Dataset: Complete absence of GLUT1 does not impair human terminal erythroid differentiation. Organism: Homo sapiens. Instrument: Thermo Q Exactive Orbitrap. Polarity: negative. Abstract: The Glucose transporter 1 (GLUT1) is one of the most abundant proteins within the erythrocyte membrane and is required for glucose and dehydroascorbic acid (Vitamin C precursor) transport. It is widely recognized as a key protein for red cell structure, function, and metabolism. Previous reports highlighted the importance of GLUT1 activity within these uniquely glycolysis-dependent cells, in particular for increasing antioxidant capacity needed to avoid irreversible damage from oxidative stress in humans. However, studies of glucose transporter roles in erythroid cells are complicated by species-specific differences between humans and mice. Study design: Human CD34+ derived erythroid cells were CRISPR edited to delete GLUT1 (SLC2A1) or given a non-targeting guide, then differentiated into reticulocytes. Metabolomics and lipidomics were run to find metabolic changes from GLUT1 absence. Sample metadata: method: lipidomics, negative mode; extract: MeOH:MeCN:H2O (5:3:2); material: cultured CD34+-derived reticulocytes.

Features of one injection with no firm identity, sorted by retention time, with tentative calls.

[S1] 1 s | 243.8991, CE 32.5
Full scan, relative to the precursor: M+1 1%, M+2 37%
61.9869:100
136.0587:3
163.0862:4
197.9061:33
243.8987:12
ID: Reads as inorganic or metal-containing ion.

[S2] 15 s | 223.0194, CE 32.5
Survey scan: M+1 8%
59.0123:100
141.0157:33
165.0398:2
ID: Likely salt cluster ion: C6H9O6Na2-.

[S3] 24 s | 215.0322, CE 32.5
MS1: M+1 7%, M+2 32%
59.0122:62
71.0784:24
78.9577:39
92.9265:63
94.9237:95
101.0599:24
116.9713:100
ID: Reads as inorganic or metal-containing ion.

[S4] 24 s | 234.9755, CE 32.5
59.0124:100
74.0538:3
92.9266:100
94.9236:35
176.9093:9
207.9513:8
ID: Reads as inorganic or metal-containing ion. The spectrum may be mixed.

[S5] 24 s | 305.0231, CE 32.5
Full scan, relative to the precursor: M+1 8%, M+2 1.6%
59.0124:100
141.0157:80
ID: Likely salt cluster ion: C8H12O8Na3-. A better scan would help confirm this.

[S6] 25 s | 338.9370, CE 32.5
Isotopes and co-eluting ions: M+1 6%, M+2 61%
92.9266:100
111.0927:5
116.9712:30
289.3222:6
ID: Reads as inorganic or metal-containing ion.

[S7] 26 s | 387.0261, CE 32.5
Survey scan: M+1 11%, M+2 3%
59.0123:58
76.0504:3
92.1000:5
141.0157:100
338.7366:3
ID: Likely salt cluster ion: C10H15O10Na4-.

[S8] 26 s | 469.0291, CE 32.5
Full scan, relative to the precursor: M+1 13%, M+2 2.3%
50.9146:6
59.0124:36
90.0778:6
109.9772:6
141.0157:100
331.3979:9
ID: Likely salt cluster ion: C12H18O12Na5-. A better scan would help confirm this.

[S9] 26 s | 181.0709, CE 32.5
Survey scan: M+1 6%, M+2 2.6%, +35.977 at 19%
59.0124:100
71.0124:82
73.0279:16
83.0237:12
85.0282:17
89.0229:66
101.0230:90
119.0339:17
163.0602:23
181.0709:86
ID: Mass differences fit H2O to 163.0602.

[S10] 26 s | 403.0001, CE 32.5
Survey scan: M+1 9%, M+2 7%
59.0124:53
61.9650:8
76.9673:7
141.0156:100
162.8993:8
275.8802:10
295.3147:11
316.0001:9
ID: Likely salt cluster ion: C8H15O12PNa3-. A better scan would help confirm this.

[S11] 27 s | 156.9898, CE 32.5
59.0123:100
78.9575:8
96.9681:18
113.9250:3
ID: Mass differences fit H3PO4 to 59.0123. The spectrum may be mixed.

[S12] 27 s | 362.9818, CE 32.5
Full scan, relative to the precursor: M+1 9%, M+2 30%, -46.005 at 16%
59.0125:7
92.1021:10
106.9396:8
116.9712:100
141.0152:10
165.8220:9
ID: Likely salt cluster ion: C8H12O8ClNa4-.

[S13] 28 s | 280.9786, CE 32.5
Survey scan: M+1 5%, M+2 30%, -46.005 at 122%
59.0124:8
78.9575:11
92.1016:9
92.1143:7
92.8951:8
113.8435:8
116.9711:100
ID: Reads as inorganic or metal-containing ion.

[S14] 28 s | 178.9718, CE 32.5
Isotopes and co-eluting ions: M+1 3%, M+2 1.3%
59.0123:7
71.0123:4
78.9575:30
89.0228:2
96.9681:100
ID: Reads as inorganic or metal-containing ion.

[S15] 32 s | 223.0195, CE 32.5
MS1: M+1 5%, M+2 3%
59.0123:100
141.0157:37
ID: Likely salt cluster ion: C6H9O6Na2-.

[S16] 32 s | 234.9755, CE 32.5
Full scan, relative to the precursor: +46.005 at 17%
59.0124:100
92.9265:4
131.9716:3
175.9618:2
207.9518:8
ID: Reads as inorganic or metal-containing ion. A better scan would help confirm this.

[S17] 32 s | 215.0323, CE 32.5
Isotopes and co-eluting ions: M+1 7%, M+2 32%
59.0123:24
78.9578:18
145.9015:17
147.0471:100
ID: Reads as inorganic or metal-containing ion. A better scan would help confirm this.

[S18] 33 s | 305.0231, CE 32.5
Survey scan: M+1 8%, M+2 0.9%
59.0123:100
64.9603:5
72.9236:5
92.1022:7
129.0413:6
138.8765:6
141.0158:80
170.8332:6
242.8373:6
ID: Likely salt cluster ion: C8H12O8Na3-. A better scan would help confirm this.

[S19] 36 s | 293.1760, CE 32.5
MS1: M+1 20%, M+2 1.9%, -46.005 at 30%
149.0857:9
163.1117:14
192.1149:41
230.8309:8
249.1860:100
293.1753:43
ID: Composition C17H25O4-; not identified further. A better scan would help confirm this.

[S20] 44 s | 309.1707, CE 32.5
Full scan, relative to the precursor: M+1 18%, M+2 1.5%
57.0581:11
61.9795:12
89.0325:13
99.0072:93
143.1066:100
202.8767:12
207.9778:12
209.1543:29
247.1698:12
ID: Tentative composition C17H25O5-.

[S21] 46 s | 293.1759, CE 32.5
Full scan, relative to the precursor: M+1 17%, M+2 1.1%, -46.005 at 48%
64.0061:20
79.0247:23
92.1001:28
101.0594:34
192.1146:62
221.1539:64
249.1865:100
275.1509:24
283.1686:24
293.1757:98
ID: Composition C17H25O4-; not identified further. A better scan would help confirm this.

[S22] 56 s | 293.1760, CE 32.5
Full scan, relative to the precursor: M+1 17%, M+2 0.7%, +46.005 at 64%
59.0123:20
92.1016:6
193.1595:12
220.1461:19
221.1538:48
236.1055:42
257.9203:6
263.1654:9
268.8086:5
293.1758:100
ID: Composition C17H25O4-; not identified further. A better scan would help confirm this.

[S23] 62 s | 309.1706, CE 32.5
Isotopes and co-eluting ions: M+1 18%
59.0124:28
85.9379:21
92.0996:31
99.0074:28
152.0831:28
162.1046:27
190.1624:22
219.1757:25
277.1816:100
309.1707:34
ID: Composition C17H25O5-; not identified further. A better scan would help confirm this.

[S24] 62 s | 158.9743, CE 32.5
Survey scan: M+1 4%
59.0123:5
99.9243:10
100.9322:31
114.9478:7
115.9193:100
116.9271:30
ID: Reads as inorganic or metal-containing ion.

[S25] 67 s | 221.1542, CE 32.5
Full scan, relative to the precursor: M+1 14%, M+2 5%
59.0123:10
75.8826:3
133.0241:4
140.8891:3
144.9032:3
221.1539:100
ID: Composition C14H21O2-; not identified further. May be an in-source fragment.

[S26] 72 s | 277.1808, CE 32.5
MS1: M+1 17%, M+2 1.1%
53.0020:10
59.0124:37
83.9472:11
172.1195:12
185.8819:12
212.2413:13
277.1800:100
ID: Tentative composition C17H25O3-.

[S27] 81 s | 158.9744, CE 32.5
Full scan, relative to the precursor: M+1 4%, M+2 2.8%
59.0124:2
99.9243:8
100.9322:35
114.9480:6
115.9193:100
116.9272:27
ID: Reads as inorganic or metal-containing ion.

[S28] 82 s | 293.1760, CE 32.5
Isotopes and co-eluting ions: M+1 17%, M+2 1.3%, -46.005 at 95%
192.1133:17
193.1589:22 C13H21O-
203.1562:17
209.1384:18
220.1469:50
221.1535:100 C14H21O2-
236.1051:59 C13H16O4-•
249.1862:17
293.1758:19 C17H25O4- (precursor)
ID: Composition C17H25O4-; not identified further. A better scan would help confirm this.

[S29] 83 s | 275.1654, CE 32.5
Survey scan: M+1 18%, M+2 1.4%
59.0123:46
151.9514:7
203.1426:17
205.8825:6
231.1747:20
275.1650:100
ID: Ion C17H23O3-, likely [M-H]- of C17H24O3; structure open.

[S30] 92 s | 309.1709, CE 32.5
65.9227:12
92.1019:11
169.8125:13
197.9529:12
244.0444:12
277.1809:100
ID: Tentative composition C17H25O5-. Another ion of the same compound would help confirm this.
